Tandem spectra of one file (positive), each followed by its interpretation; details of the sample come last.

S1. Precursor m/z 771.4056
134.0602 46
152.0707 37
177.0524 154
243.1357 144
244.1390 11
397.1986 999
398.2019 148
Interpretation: Tentative composition C44H60NaO10+. Estimated probability 0.66. Eluted at 334 s.
Peak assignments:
m/z 397.1986 C22H30NaO5+
m/z 243.1357 C14H20NaO2+
m/z 177.0524 C8H10NaO3+

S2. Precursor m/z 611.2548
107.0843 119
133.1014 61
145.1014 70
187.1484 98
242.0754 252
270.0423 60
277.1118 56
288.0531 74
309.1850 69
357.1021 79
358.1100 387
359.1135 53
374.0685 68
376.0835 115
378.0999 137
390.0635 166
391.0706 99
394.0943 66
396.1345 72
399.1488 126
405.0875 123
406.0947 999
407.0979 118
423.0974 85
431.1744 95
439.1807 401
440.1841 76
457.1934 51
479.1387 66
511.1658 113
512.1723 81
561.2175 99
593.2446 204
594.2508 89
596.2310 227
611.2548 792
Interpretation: Losses from the precursor: H2O to 593.2446. Low-mass fragments fit 145.1014 C11H13+, 133.1014 C10H13+. Eluted at 335 s.

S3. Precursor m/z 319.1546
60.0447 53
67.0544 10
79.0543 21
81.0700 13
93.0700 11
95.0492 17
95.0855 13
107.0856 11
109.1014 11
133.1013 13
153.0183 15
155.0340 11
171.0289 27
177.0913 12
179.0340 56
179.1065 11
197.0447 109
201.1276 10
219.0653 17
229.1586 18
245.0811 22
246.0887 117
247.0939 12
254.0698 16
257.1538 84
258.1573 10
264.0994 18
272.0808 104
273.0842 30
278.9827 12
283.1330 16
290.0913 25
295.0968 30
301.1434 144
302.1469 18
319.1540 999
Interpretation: Likely formula C18H22O5 ([M+H]+, ion C18H23O5+). Estimated probability 0.81. Eluted at 336 s.
Peak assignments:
m/z 319.1540 C18H23O5+ (precursor)
m/z 301.1434 C18H21O4+ (loss of H2O)
m/z 283.1330 C18H19O3+ (loss of 2 H2O)
m/z 264.0994 C14H16O5+•
m/z 257.1538 C17H21O2+ (loss of CH2O3)
m/z 246.0887 C14H14O4+•
m/z 245.0811 C14H13O4+ (loss of C4H10O)
m/z 229.1586 C16H21O+ (loss of C2H2O4)
m/z 219.0653 C12H11O4+
m/z 201.1276 C14H17O+
m/z 197.0447 C9H9O5+
m/z 179.1065 C11H15O2+
m/z 179.0340 C9H7O4+
m/z 177.0913 C11H13O2+
m/z 171.0289 C7H7O5+
m/z 155.0340 C7H7O4+
m/z 153.0183 C7H5O4+
m/z 133.1013 C10H13+
m/z 109.1014 C8H13+
m/z 107.0856 C8H11+
m/z 95.0855 C7H11+
m/z 95.0492 C6H7O+
m/z 93.0700 C7H9+
m/z 81.0700 C6H9+
m/z 79.0543 C6H7+
m/z 67.0544 C5H7+

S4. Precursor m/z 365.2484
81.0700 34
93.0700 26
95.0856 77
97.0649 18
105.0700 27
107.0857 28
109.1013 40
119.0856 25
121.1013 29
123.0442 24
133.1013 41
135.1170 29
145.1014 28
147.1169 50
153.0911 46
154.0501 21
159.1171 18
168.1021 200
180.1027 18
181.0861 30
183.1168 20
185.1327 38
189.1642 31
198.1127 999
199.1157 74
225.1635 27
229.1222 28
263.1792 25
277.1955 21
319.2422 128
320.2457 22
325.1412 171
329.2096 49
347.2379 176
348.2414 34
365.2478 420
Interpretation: Tentative composition C25H33O2+. Some main peaks are unassigned, so the spectrum may be mixed. Eluted at 336 s.

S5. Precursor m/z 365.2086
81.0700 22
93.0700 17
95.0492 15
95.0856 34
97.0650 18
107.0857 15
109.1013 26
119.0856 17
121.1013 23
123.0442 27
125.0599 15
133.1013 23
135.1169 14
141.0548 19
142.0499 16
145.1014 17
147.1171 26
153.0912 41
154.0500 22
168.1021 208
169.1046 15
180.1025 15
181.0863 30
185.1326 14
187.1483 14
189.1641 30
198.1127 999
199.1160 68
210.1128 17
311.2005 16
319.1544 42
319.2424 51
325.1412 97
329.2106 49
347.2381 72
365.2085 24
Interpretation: Tentative composition C22H30NaO3+. This ion alone may not settle the call. Some main peaks are unassigned, so the spectrum may be mixed. Eluted at 338 s.

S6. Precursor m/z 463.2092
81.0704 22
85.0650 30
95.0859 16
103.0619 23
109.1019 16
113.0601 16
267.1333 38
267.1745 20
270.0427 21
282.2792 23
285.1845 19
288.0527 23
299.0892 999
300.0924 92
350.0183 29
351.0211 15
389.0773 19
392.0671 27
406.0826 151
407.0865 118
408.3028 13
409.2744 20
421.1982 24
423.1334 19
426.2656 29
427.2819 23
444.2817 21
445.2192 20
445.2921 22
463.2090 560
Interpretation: Tentative composition C26H32NaO6+. This scan alone may not settle the call. Estimated probability 0.82. Eluted at 338 s.
Peak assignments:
m/z 463.2090 C26H32NaO6+ (precursor)
m/z 299.0892 C15H16NaO5+

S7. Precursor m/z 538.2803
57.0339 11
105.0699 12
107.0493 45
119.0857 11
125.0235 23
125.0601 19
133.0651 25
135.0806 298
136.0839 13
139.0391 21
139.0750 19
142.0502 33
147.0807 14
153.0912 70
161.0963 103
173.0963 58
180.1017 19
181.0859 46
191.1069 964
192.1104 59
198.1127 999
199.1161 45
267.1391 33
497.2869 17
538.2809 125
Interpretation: Ranked ion formulas (unconfirmed): C31H40NO7+ (score 0.85, explains 90%). Assuming C31H40NO7+: assigned ions: 198.1127 C10H16NO3+, 191.1069 C12H15O2+, 181.0859 C10H13O3+, 173.0963 C12H13O+, 161.0963 C11H13O+, 153.0912 C9H13O2+, 135.0806 C9H11O+, 107.0493 C7H7O+. Eluted at 340 s.

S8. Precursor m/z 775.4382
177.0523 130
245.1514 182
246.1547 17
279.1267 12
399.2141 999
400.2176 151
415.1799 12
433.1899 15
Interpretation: Likely formula C22H32O5 ([2M+Na]+, ion C44H64NaO10+). This ion alone may not settle the call. Estimated probability 0.74. Eluted at 340 s.
Peak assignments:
m/z 399.2141 C22H32NaO5+
m/z 245.1514 C14H22NaO2+
m/z 177.0523 C8H10NaO3+

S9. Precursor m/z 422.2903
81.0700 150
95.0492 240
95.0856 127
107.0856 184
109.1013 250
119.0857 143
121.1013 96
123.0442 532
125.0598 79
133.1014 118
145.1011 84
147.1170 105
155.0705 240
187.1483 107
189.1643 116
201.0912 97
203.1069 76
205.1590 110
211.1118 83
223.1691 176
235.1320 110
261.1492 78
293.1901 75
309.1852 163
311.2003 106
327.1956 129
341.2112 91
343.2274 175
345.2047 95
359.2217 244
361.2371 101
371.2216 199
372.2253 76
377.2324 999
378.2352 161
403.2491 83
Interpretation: Likely formula C24H36O5 ([M+NH4]+, ion C24H40NO5+). Estimated probability 0.87. Eluted at 340 s.
Peak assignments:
m/z 377.2324 C22H33O5+ (loss of C2H7N)
m/z 361.2371 C22H33O4+ (loss of C2H7NO)
m/z 359.2217 C22H31O4+ (loss of C2H9NO)
m/z 343.2274 C22H31O3+ (loss of C2H9NO2)
m/z 341.2112 C22H29O3+ (loss of C2H11NO2)
m/z 327.1956 C21H27O3+ (loss of C3H13NO2)
m/z 311.2003 C21H27O2+
m/z 309.1852 C21H25O2+
m/z 293.1901 C21H25O+
m/z 261.1492 C16H21O3+
m/z 223.1691 C14H23O2+
m/z 211.1118 C15H15O+
m/z 205.1590 C14H21O+
m/z 203.1069 C13H15O2+
m/z 201.0912 C13H13O2+
m/z 189.1643 C14H21+
m/z 187.1483 C14H19+
m/z 155.0705 C8H11O3+
m/z 147.1170 C11H15+
m/z 145.1011 C11H13+
m/z 133.1014 C10H13+
m/z 125.0598 C7H9O2+
m/z 123.0442 C7H7O2+
m/z 121.1013 C9H13+
m/z 119.0857 C9H11+
m/z 109.1013 C8H13+
m/z 107.0856 C8H11+
m/z 95.0856 C7H11+
m/z 95.0492 C6H7O+
m/z 81.0700 C6H9+

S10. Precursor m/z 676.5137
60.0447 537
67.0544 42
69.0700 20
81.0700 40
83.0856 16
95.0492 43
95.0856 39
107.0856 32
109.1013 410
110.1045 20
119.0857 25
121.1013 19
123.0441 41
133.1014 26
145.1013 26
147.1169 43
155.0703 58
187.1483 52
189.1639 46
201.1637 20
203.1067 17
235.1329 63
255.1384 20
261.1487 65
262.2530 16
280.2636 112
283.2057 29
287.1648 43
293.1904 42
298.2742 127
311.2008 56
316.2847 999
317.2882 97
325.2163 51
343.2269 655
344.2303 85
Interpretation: Low-mass fragments fit 155.0703 C8H11O3+, 109.1013 C8H13+, 60.0447 C2H6NO+. Ranked ion formulas (unconfirmed): C40H70NO7+ (score 0.43, explains 92%). Eluted at 341 s.

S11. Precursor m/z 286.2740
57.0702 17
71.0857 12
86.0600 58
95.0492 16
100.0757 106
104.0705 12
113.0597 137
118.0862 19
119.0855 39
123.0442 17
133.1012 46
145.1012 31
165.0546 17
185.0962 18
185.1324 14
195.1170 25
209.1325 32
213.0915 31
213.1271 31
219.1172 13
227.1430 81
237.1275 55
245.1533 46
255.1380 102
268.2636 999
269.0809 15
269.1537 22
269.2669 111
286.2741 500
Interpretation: Likely formula C17H35NO2 ([M+H]+, ion C17H36NO2+). Estimated probability 0.90. Eluted at 342 s.
Peak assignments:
m/z 286.2741 C17H36NO2+ (precursor)
m/z 268.2636 C17H34NO+ (loss of H2O)
m/z 133.1012 C10H13+
m/z 113.0597 C6H9O2+
m/z 100.0757 C5H10NO+
m/z 86.0600 C4H8NO+

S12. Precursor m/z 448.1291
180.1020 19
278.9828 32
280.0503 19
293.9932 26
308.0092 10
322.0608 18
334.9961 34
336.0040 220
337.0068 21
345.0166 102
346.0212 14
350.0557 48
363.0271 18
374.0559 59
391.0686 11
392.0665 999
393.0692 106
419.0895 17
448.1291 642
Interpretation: Likely metal adduct ion. Estimated probability 0.50. Eluted at 343 s.

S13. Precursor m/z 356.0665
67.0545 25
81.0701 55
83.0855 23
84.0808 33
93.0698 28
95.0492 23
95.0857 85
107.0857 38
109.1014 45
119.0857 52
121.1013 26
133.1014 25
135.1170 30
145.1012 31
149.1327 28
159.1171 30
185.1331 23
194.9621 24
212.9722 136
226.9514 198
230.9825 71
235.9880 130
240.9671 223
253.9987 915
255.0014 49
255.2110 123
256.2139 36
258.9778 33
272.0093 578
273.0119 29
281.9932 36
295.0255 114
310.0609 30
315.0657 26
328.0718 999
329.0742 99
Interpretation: Losses from the precursor: CO to 328.0718. Low-mass fragments fit 119.0857 C9H11+, 95.0857 C7H11+, 81.0701 C6H9+. Eluted at 344 s.

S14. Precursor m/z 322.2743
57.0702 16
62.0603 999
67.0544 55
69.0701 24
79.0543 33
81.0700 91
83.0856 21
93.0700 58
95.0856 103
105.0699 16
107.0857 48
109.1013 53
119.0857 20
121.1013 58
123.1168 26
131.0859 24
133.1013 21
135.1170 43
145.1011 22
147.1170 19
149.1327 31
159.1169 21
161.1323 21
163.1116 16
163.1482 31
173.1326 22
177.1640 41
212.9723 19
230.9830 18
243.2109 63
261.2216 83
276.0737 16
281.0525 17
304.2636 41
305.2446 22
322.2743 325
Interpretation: Tentatively the lipid NAE 18:3 (C20H35NO2, [M+H]+). Estimated probability 0.97. Eluted at 344 s.
Peak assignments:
m/z 322.2743 C20H36NO2+ (precursor)
m/z 304.2636 C20H34NO+ (loss of H2O)
m/z 261.2216 C18H29O+ (loss of C2H7NO)
m/z 243.2109 C18H27+ (loss of C2H9NO2)
m/z 177.1640 C13H21+
m/z 135.1170 C10H15+
m/z 121.1013 C9H13+
m/z 109.1013 C8H13+
m/z 107.0857 C8H11+
m/z 95.0856 C7H11+
m/z 93.0700 C7H9+
m/z 81.0700 C6H9+
m/z 67.0544 C5H7+
m/z 62.0603 C2H8NO+

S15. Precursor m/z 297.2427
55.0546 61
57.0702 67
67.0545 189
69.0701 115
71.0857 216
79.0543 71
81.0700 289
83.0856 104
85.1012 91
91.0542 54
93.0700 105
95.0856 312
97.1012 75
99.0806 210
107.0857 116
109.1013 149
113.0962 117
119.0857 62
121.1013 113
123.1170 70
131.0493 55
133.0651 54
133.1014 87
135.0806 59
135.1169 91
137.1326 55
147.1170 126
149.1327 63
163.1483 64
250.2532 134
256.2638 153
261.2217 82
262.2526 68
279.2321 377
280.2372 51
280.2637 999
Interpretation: Composition C18H33O3+; not identified further. Estimated probability 1.00. Eluted at 346 s.
Peak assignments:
m/z 279.2321 C18H31O2+ (loss of H2O)
m/z 261.2217 C18H29O+ (loss of 2 H2O)
m/z 163.1483 C12H19+
m/z 149.1327 C11H17+
m/z 147.1170 C11H15+
m/z 137.1326 C10H17+
m/z 135.1169 C10H15+
m/z 135.0806 C9H11O+
m/z 133.1014 C10H13+
m/z 133.0651 C9H9O+
m/z 123.1170 C9H15+
m/z 121.1013 C9H13+
m/z 119.0857 C9H11+
m/z 113.0962 C7H13O+
m/z 109.1013 C8H13+
m/z 107.0857 C8H11+
m/z 99.0806 C6H11O+
m/z 97.1012 C7H13+
m/z 95.0856 C7H11+
m/z 93.0700 C7H9+
m/z 91.0542 C7H7+
m/z 85.1012 C6H13+
m/z 83.0856 C6H11+
m/z 81.0700 C6H9+
m/z 79.0543 C6H7+
m/z 71.0857 C5H11+
m/z 69.0701 C5H9+
m/z 67.0545 C5H7+
m/z 57.0702 C4H9+
m/z 55.0546 C4H7+

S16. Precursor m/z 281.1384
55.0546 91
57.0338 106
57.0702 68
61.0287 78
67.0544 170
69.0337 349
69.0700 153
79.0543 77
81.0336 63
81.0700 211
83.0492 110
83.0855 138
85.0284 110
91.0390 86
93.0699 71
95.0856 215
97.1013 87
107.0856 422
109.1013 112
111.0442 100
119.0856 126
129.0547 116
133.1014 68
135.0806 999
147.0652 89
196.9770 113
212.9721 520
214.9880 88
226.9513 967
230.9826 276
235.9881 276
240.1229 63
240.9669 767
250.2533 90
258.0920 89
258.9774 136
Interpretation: Tentative composition C15H21O5+. Estimated probability 0.79. Eluted at 346 s.
Peak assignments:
m/z 147.0652 C6H11O4+
m/z 135.0806 C9H11O+
m/z 133.1014 C10H13+
m/z 129.0547 C6H9O3+
m/z 119.0856 C9H11+
m/z 111.0442 C6H7O2+
m/z 109.1013 C8H13+
m/z 107.0856 C8H11+
m/z 97.1013 C7H13+
m/z 95.0856 C7H11+
m/z 93.0699 C7H9+
m/z 91.0390 C3H7O3+
m/z 85.0284 C4H5O2+
m/z 83.0855 C6H11+
m/z 83.0492 C5H7O+
m/z 81.0700 C6H9+
m/z 81.0336 C5H5O+
m/z 79.0543 C6H7+
m/z 69.0700 C5H9+
m/z 69.0337 C4H5O+
m/z 67.0544 C5H7+
m/z 61.0287 C2H5O2+
m/z 57.0702 C4H9+
m/z 57.0338 C3H5O+
m/z 55.0546 C4H7+

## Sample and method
Species: Alternaria
Acquired on: Q Exactive
Extract: ethyl acetate
Method: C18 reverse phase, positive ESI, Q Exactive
Time: 3 weeks
Material: fungal culture extract
Title: Chemical and Genetic Fungal Diversity
Repository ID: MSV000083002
